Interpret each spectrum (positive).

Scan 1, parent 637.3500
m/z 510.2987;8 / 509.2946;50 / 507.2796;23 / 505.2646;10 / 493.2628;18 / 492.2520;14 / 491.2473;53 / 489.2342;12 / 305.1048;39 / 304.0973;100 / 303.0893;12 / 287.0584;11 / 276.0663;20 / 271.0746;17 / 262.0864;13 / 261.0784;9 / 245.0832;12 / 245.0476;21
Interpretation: No confident formula. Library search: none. tR 468 s.

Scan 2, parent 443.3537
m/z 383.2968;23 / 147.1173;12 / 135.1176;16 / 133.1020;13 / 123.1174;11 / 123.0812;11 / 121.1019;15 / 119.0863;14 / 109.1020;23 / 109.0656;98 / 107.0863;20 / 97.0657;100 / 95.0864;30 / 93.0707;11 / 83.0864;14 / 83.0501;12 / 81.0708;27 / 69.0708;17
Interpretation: Small ions: 123.0812 C8H11O+, 119.0863 C9H11+, 109.1020 C8H13+, 109.0656 C7H9O+, 107.0863 C8H11+, 97.0657 C6H9O+, 95.0864 C7H11+, 93.0707 C7H9+, 83.0864 C6H11+, 83.0501 C5H7O+, 81.0708 C6H9+, 69.0708 C5H9+. No confident formula. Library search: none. tR 469 s.

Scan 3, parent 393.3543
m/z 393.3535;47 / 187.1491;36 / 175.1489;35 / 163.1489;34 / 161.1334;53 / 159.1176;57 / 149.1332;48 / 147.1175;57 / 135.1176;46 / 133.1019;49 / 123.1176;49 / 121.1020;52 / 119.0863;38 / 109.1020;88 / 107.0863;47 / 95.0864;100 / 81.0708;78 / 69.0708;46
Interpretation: Small ions: 163.1489 C12H19+, 161.1334 C12H17+, 149.1332 C11H17+, 119.0863 C9H11+, 109.1020 C8H13+, 107.0863 C8H11+, 95.0864 C7H11+, 81.0708 C6H9+, 69.0708 C5H9+. No confident formula. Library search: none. tR 469 s.

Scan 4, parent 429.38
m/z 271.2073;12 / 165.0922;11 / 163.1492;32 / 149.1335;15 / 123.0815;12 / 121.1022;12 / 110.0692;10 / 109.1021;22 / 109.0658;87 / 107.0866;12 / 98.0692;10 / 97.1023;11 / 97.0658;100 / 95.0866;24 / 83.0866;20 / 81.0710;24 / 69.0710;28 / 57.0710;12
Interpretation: Small ions: 163.1492 C12H19+, 149.1335 C11H17+, 123.0815 C8H11O+, 109.1021 C8H13+, 109.0658 C7H9O+. No confident formula. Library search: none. tR 469 s.

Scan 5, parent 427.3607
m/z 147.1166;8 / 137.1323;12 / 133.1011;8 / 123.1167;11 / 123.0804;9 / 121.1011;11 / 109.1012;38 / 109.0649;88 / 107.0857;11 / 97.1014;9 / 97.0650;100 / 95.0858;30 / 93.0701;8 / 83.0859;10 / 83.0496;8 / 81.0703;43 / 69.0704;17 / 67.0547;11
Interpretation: Small ions: 137.1323 C10H17+, 109.1012 C8H13+, 107.0857 C8H11+, 97.1014 C7H13+, 97.0650 C6H9O+, 95.0858 C7H11+, 93.0701 C7H9+, 83.0859 C6H11+, 83.0496 C5H7O+, 81.0703 C6H9+, 69.0704 C5H9+, 67.0547 C5H7+. No confident formula. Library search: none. tR 470 s.

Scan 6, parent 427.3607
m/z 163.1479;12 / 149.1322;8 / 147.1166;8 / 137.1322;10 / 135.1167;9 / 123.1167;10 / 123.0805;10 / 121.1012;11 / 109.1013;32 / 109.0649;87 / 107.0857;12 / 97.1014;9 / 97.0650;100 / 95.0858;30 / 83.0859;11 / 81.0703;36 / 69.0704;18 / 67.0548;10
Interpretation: Small ions: 163.1479 C12H19+, 149.1322 C11H17+, 137.1322 C10H17+, 109.1013 C8H13+, 107.0857 C8H11+, 97.1014 C7H13+, 97.0650 C6H9O+, 95.0858 C7H11+, 83.0859 C6H11+, 81.0703 C6H9+, 69.0704 C5H9+, 67.0548 C5H7+. No confident formula. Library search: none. tR 470 s.

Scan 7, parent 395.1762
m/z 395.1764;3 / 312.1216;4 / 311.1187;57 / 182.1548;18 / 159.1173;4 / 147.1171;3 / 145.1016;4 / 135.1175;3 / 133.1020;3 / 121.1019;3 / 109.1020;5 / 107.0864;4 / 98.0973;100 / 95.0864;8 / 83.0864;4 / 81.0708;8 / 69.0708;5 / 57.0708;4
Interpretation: Small ions: 98.0973 C6H12N+, 95.0864 C7H11+, 81.0708 C6H9+, 69.0708 C5H9+. No confident formula. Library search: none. tR 473 s.

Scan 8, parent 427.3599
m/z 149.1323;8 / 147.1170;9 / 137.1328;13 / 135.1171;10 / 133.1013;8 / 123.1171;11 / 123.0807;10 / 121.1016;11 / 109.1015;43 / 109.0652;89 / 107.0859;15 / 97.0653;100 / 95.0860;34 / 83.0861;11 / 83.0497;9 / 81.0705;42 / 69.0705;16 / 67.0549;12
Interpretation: Small ions: 149.1323 C11H17+, 137.1328 C10H17+, 123.0807 C8H11O+, 109.1015 C8H13+, 109.0652 C7H9O+, 107.0859 C8H11+, 97.0653 C6H9O+, 95.0860 C7H11+, 83.0861 C6H11+, 83.0497 C5H7O+, 81.0705 C6H9+, 69.0705 C5H9+, 67.0549 C5H7+. No confident formula. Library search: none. tR 473 s.

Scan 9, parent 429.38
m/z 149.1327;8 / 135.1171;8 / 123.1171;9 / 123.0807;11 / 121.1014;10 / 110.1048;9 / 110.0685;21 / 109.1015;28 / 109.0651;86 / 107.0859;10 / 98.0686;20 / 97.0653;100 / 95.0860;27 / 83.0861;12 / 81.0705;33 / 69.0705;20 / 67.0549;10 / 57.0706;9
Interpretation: Small ions: 149.1327 C11H17+, 123.0807 C8H11O+, 109.1015 C8H13+, 109.0651 C7H9O+, 107.0859 C8H11+, 97.0653 C6H9O+, 95.0860 C7H11+, 83.0861 C6H11+, 81.0705 C6H9+, 69.0705 C5H9+, 67.0549 C5H7+, 57.0706 C4H9+. No confident formula. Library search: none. tR 473 s.

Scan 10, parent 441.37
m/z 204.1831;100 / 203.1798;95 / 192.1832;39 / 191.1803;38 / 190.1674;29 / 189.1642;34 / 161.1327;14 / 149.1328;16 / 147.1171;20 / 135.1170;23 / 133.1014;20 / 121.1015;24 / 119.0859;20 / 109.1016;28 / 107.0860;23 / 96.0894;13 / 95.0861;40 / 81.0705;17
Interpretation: Small ions: 161.1327 C12H17+, 149.1328 C11H17+, 119.0859 C9H11+, 109.1016 C8H13+, 107.0860 C8H11+, 95.0861 C7H11+, 81.0705 C6H9+. No confident formula. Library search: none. tR 474 s.

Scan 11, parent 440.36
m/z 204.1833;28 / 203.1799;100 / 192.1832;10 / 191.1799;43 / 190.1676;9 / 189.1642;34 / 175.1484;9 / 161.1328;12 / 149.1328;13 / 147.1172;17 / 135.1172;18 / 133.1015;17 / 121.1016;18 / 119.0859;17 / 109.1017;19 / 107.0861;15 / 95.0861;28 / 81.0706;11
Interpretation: Composition C30H47O2+; not identified further. The selected precursor is its M+1 isotope peak. tR 474 s.

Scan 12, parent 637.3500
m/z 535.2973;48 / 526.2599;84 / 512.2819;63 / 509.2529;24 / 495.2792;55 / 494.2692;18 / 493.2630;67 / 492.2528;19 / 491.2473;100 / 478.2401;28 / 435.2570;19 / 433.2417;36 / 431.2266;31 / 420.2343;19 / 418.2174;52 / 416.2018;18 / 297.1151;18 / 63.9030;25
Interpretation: No confident formula. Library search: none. tR 474 s.

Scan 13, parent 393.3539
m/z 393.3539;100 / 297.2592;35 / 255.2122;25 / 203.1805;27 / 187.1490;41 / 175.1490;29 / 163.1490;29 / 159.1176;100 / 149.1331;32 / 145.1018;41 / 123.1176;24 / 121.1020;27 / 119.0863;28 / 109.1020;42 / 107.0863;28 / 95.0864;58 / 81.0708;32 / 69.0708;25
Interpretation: Small ions: 163.1490 C12H19+, 149.1331 C11H17+, 119.0863 C9H11+, 109.1020 C8H13+, 107.0863 C8H11+, 95.0864 C7H11+, 81.0708 C6H9+, 69.0708 C5H9+. No confident formula. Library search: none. tR 474 s.

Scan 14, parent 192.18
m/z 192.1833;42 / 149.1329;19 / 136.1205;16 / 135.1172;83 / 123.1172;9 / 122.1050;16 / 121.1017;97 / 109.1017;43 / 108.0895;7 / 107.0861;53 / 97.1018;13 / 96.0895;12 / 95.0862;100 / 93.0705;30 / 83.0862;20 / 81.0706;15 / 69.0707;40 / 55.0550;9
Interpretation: No confident formula. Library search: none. tR 475 s.

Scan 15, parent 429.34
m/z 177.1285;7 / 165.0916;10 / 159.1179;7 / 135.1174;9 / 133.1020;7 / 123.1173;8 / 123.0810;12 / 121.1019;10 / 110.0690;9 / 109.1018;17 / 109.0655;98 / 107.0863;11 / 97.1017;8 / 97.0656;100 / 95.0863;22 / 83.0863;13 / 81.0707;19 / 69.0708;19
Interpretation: Small ions: 123.0810 C8H11O+, 109.1018 C8H13+, 109.0655 C7H9O+, 107.0863 C8H11+, 97.1017 C7H13+, 97.0656 C6H9O+, 95.0863 C7H11+, 83.0863 C6H11+, 81.0707 C6H9+, 69.0708 C5H9+. No confident formula. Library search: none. tR 475 s.

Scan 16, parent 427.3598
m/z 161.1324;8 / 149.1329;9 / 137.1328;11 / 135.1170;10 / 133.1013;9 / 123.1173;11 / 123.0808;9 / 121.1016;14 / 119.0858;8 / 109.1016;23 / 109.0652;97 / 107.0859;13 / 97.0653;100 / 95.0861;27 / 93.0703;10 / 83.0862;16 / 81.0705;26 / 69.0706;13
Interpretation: Small ions: 161.1324 C12H17+, 149.1329 C11H17+, 137.1328 C10H17+, 123.0808 C8H11O+, 119.0858 C9H11+, 109.1016 C8H13+, 109.0652 C7H9O+, 107.0859 C8H11+, 97.0653 C6H9O+, 95.0861 C7H11+, 93.0703 C7H9+, 83.0862 C6H11+, 81.0705 C6H9+, 69.0706 C5H9+. No confident formula. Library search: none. tR 476 s.

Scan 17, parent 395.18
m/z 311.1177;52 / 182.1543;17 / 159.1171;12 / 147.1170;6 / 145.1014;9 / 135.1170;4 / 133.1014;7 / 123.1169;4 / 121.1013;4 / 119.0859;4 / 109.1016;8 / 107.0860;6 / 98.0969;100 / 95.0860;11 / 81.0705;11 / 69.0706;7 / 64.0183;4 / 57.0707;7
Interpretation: Small ions: 109.1016 C8H13+, 107.0860 C8H11+, 98.0969 C6H12N+, 95.0860 C7H11+, 81.0705 C6H9+, 69.0706 C5H9+, 57.0707 C4H9+. No confident formula. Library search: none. tR 476 s.

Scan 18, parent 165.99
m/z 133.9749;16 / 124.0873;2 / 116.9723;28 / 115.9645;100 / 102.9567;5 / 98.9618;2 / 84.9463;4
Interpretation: Reads as inorganic or metal-containing ion. tR 477 s.

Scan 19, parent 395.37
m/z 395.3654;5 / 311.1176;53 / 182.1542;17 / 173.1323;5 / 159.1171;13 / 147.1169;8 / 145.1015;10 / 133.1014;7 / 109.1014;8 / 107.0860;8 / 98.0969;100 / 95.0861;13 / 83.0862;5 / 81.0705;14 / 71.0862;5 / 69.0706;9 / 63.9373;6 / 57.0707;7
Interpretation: Small ions: 109.1014 C8H13+, 107.0860 C8H11+, 98.0969 C6H12N+, 95.0861 C7H11+, 83.0862 C6H11+, 81.0705 C6H9+, 69.0706 C5H9+, 57.0707 C4H9+. No confident formula. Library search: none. tR 477 s.

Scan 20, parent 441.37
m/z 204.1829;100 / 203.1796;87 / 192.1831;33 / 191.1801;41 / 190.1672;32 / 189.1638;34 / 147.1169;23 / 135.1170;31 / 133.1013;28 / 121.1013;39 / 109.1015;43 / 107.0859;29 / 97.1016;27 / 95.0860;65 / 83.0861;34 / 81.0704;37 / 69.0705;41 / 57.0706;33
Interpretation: Small ions: 109.1015 C8H13+, 107.0859 C8H11+, 97.1016 C7H13+, 95.0860 C7H11+, 83.0861 C6H11+, 81.0704 C6H9+, 69.0705 C5H9+, 57.0706 C4H9+. No confident formula. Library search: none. tR 477 s.

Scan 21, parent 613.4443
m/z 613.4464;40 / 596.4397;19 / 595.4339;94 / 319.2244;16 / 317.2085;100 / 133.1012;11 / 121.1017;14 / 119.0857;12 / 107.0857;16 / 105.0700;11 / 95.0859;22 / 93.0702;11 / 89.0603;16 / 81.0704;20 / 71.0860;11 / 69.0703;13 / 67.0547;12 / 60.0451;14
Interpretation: Small ions: 119.0857 C9H11+, 107.0857 C8H11+, 105.0700 C8H9+, 95.0859 C7H11+, 93.0702 C7H9+, 89.0603 C4H9O2+, 81.0704 C6H9+, 71.0860 C5H11+, 69.0703 C5H9+, 67.0547 C5H7+, 60.0451 C2H6NO+. Commonly read as 89.0603 (polyethylene glycol unit), though other structures fit. No confident formula. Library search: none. tR 479 s.

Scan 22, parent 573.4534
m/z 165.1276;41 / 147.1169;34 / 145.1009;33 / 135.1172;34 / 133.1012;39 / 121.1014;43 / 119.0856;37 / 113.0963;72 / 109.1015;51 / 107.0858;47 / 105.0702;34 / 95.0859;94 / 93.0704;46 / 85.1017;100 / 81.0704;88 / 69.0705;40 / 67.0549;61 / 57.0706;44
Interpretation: Small ions: 119.0856 C9H11+, 113.0963 C7H13O+, 109.1015 C8H13+, 107.0858 C8H11+, 105.0702 C8H9+, 95.0859 C7H11+, 93.0704 C7H9+, 85.1017 C6H13+, 81.0704 C6H9+, 69.0705 C5H9+, 67.0549 C5H7+, 57.0706 C4H9+. No confident formula. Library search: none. tR 479 s.

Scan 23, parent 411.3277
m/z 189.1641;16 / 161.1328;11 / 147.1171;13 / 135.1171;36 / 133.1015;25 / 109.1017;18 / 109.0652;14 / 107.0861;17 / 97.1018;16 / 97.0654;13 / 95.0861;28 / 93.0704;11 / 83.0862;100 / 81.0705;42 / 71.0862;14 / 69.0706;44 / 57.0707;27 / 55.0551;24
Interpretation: Small ions: 161.1328 C12H17+, 109.1017 C8H13+, 109.0652 C7H9O+, 107.0861 C8H11+, 97.1018 C7H13+, 97.0654 C6H9O+, 95.0861 C7H11+, 93.0704 C7H9+, 83.0862 C6H11+, 81.0705 C6H9+, 71.0862 C5H11+, 69.0706 C5H9+, 57.0707 C4H9+, 55.0551 C4H7+. No confident formula. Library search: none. tR 479 s.

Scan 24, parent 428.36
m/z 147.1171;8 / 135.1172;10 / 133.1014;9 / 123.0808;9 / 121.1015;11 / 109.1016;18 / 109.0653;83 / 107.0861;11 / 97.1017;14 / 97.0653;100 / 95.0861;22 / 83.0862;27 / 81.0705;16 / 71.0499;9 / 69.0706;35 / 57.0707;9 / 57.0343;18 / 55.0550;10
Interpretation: Ion formula probably C29H47O2+. The selected precursor is its M+1 isotope peak. tR 479 s.

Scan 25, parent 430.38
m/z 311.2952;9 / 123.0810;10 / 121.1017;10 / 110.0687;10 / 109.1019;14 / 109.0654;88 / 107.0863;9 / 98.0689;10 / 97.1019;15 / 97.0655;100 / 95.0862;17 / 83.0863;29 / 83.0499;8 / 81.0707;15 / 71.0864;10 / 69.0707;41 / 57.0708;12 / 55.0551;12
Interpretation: Small ions: 123.0810 C8H11O+, 109.1019 C8H13+, 109.0654 C7H9O+, 107.0863 C8H11+, 97.1019 C7H13+, 97.0655 C6H9O+, 95.0862 C7H11+, 83.0863 C6H11+, 83.0499 C5H7O+, 81.0707 C6H9+, 71.0864 C5H11+, 69.0707 C5H9+, 57.0708 C4H9+, 55.0551 C4H7+. No confident formula. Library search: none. tR 480 s.

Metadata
Sample origin: Euphorbiaceae
MS platform: Q-Exactive Plus
Preparation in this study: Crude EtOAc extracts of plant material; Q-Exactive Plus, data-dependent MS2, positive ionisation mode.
Sample metadata: material: plant crude extract; setting: New Caledonia; method: Q-Exactive Plus, ddMS2, positive mode; extract: ethyl acetate
Dataset: New Caledonian Euphorbiaceae part1
